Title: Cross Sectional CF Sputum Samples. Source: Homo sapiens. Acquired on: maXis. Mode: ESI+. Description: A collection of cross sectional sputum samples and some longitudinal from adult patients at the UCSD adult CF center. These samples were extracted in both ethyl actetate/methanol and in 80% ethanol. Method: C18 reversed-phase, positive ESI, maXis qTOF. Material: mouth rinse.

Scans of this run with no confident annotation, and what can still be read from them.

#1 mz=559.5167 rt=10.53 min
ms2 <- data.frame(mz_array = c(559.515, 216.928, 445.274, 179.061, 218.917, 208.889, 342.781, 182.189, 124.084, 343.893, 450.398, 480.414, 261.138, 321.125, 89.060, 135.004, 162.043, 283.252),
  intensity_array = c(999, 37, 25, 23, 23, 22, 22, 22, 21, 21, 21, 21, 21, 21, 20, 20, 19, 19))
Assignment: Tentative composition C34H68N2NaO2+. Another ion of the same compound would help confirm this.

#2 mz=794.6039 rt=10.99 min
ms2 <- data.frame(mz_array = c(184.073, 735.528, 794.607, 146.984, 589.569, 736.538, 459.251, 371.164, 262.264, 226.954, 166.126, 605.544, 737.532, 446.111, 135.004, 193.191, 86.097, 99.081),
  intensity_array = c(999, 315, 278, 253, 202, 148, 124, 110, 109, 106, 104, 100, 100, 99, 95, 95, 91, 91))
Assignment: Likely the lipid PC O-38:5 (C46H84NO7P, [M+H]+). (p = 0.74).
Annotated peaks: 794.607 = precursor | 736.538 = C43H77O7P+• | 735.528 = C43H76O7P+ (loss of C3H9N) | 459.251 = C23H40O7P+ | 146.984 = C4H4O4P+ | 99.081 = C6H11O+ | 86.097 = C5H12N+

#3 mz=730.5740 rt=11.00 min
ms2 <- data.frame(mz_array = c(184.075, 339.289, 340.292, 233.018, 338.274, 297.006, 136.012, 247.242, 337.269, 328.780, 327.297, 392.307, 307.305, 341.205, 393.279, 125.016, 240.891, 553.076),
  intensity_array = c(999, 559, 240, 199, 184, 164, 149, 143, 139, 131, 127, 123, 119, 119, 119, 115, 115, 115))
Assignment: Tentative composition C41H81NO7P+.
